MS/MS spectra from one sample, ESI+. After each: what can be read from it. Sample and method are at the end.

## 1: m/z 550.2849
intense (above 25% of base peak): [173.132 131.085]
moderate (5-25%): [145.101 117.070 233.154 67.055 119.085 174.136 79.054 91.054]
C25H44NO12+; most likely C25H40O12 as [M+NH4]+. No structure assigned. Eluted at 5.4 min.

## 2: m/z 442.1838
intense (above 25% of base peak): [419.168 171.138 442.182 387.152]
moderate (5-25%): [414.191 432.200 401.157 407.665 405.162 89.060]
By mass alone: 171.138 C10H19O2+, 89.060 C4H9O2+. Eluted at 5.4 min.

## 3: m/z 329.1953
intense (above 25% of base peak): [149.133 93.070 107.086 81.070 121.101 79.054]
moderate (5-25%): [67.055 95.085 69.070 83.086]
Precursor loses C6H12O6 to 149.133. C17H29O6+; most likely C17H28O6 as [M+H]+. No structure assigned. Likely class: Carboxylic acids and derivatives. Eluted at 5.4 min.

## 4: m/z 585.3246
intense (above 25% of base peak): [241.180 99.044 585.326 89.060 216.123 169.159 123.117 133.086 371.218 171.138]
Tentative composition C26H45N6O9+. This spectrum alone may not be enough to confirm it. Eluted at 5.4 min.

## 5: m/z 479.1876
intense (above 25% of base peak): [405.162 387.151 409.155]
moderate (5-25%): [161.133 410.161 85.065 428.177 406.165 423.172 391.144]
By mass alone: 161.133 C12H17+, 85.065 C5H9O+. Eluted at 5.4 min.

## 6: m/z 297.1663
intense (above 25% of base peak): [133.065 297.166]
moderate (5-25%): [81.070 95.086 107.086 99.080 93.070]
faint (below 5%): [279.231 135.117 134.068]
Likely inorganic or metal-containing ion. A better scan would help confirm this. Eluted at 5.4 min.

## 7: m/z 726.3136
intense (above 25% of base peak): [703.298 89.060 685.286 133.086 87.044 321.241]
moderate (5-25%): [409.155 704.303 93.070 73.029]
By mass alone: 93.070 C7H9+, 89.060 C4H9O2+, 87.044 C4H7O2+. Eluted at 5.4 min.

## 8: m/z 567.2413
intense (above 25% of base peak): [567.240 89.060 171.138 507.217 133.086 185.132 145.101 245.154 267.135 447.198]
Tentative composition C26H40NaO12+. Eluted at 5.5 min.

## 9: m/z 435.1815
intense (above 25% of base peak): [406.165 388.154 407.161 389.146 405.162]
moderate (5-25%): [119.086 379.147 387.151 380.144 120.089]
By mass alone: 119.086 C9H11+. Eluted at 5.5 min.

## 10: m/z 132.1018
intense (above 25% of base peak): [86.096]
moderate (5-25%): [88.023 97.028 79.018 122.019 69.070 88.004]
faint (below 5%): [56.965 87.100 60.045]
Precursor loses CH2O2 to 86.096. Tentatively Leucine, CC(C)CC(N)C(=O)O or a related isomer (C6H13NO2, [M+H]+). Likely class: Carboxylic acids and derivatives. Eluted at 5.5 min.
Possible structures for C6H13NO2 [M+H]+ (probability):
Leucine, CC(C)CC(N)C(=O)O: 0.50
Isoleucine, CCC(C)C(N)C(=O)O: 0.08
Norleucine, CCCCC(N)C(=O)O: 0.03
not listed: 0.39

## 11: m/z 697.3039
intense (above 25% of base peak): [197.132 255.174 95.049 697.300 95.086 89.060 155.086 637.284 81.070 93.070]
Precursor loses C2H4O2 to 637.284. By mass alone: 95.086 C7H11+, 95.049 C6H7O+, 89.060 C4H9O2+. Tentative formulas, best first: C27H54O18P+, score 0.28; C32H50NaO15+, score 0.14. Eluted at 5.5 min.

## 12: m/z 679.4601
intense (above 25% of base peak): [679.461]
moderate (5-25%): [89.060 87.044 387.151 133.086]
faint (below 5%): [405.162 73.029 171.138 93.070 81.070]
[M+Na]+ of C33H68O12; best candidate, uncertain: PPG (11), CC(O)COC(C)COC(C)COC(C)COC(C)COC(C)COC(C)COC(C)COC(C)COC(C)COC(C)CO. This ion alone may not settle the call. Eluted at 5.5 min.

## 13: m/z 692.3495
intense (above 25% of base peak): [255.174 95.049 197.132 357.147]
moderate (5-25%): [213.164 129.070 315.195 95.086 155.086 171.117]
By mass alone: 129.070 C10H9+, 95.086 C7H11+, 95.049 C6H7O+. Tentative formulas, best first: C32H54NO15+, score 0.62. If right, neutral C32H50O15, [M+NH4]+. Eluted at 5.5 min.

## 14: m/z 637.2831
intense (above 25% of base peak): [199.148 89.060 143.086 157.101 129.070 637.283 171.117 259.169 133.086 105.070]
Tentative composition C30H46NaO13+. Eluted at 5.5 min.

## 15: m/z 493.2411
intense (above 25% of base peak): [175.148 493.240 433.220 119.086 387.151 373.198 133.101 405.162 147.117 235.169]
Precursor loses C2H4O2 to 433.220. C24H38NaO9+; most likely C24H38O9 as [M+Na]+. No structure assigned. Eluted at 5.5 min.

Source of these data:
Organism: Homo sapiens
Instrument: Q Exactive
Study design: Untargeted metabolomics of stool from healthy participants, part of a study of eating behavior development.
Sample: clinical group: healthy; extract: ethanol-water (9:1); material: stool; method: C18 RP-UHPLC, Q Exactive, positive mode
Dataset: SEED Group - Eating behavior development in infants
